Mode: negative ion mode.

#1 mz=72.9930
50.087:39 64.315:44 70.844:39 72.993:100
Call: The ion is C2HO3-. A better scan would help confirm this. Elutes at 4.9 min. Collision energy 35.

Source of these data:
Species: Homo sapiens
Mass spectrometer: Thermo Orbitrap Fusion Lumos Tribrid
Study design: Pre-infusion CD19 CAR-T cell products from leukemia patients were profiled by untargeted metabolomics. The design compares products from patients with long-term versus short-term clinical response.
Method: HILIC negative mode
Clinical group: leukemia
Material: pre-infusion CD19 CAR-T cells
Run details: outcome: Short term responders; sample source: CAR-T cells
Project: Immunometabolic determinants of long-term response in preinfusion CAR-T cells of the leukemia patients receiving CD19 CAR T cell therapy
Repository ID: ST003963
